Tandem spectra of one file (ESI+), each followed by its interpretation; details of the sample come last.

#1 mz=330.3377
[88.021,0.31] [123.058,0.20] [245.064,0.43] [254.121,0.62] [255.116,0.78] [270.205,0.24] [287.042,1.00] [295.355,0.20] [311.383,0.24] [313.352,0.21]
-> Best ion formula, uncertain: C20H44NO2+. Some main peaks are unassigned, so the spectrum may be mixed. Elutes at 24.9 min.

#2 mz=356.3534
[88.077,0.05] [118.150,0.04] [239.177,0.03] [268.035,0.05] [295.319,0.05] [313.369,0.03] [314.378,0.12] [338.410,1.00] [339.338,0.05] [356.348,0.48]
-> Best ion formula, uncertain: C22H46NO2+. Some main peaks are unassigned, so the spectrum may be mixed. Elutes at 25.2 min.

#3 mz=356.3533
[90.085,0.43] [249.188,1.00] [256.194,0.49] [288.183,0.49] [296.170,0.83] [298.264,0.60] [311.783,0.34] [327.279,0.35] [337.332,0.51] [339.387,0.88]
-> Best ion formula, uncertain: C22H46NO2+. Some main peaks are unassigned, so the spectrum may be mixed. Elutes at 25.1 min.

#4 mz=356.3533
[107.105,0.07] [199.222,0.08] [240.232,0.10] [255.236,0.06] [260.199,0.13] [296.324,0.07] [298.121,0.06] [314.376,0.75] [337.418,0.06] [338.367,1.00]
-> Composition C22H46NO2+; not identified further. Some main peaks are unassigned, so the spectrum may be mixed. Elutes at 24.9 min.

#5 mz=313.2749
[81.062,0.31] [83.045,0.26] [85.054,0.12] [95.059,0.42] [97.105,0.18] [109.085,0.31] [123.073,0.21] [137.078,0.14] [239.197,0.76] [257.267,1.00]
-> Best ion formula, uncertain: C19H37O3+. This scan alone may not settle the call. Some main peaks are unassigned, so the spectrum may be mixed. Elutes at 25.2 min.

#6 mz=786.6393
[184.021,0.06] [294.319,0.09] [364.273,0.18] [367.319,0.07] [395.332,1.00] [C28H43O+] [420.319,0.24] [423.386,0.12] [C27H51O3+] [448.297,0.04] [474.347,0.19] [768.645,0.46]
-> Likely the lipid PA O-42:3 (C45H85O7P, [M+NH4]+). This scan alone may not settle the call. Elutes at 24.9 min.

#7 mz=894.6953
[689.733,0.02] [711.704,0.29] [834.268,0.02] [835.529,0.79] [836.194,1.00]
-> Best ion formula, uncertain: C50H98NNaO8P+. This ion alone may not settle the call. Some main peaks are unassigned, so the spectrum may be mixed. Elutes at 25.2 min.

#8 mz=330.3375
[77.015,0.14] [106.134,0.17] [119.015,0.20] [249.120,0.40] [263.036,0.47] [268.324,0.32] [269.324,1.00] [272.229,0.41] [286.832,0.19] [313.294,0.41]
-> Best ion formula, uncertain: C20H44NO2+. Some main peaks are unassigned, so the spectrum may be mixed. Elutes at 25.3 min.

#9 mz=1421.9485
[95.086,0.08] [C7H11+] [121.102,0.04] [C9H13+] [176.994,0.05] [237.223,0.05] [256.959,0.10] [C3H8NaO8P2+] [274.970,1.00] [C3H10NaO9P2+] [547.472,0.15] [573.490,0.33] [575.506,0.30] [601.517,0.18]
-> Tentatively the lipid CL 68:5 (C77H140O17P2, [M+Na]+). This ion alone may not settle the call. Elutes at 24.7 min.

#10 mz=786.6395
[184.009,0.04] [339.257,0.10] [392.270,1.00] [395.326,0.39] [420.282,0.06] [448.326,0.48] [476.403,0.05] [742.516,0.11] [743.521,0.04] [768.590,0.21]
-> Best ion formula, uncertain: C45H89NO7P+. This scan alone may not settle the call. Elutes at 25.0 min.

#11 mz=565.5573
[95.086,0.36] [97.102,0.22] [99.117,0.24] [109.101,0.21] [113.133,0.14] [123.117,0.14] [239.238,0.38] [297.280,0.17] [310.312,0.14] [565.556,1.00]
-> Formula candidates: C37H73O3+ (score 0.70, explains 77%). The first would be C37H72O3 as [M+H]+. If C37H73O3+: main product ions: 297.280 C19H37O2+, 239.238 C16H31O+, 123.117 C9H15+, 113.133 C8H17+, 109.101 C8H13+, 99.117 C7H15+, 97.102 C7H13+, 95.086 C7H11+. Elutes at 25.4 min.

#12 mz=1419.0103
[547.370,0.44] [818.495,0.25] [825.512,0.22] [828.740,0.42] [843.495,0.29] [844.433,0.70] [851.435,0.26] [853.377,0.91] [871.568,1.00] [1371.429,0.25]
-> Best ion formula, uncertain: C77H146NO17P2+. Some main peaks are unassigned, so the spectrum may be mixed. Elutes at 25.2 min.

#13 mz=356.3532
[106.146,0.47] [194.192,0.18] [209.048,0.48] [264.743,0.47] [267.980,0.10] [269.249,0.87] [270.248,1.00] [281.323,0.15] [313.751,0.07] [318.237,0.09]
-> Composition C22H46NO2+; not identified further. Some main peaks are unassigned, so the spectrum may be mixed. Elutes at 24.8 min.

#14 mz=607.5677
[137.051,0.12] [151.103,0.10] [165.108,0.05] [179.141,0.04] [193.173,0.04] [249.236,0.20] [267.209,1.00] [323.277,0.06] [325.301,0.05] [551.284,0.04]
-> Composition C39H75O4+; not identified further. This scan alone may not settle the call. Elutes at 25.2 min.

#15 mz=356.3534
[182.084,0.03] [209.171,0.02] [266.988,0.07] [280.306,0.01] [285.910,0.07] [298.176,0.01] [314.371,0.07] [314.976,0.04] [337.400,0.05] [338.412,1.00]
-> Composition C22H46NO2+; not identified further. Some main peaks are unassigned, so the spectrum may be mixed. Elutes at 25.4 min.

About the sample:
Sample origin: Homo sapiens
Mass spectrometer: LTQ Orbitrap Velos
Time: 48 h
Treatment: viral protein M plasmid
Strain: HEK293T
Material: cells
Data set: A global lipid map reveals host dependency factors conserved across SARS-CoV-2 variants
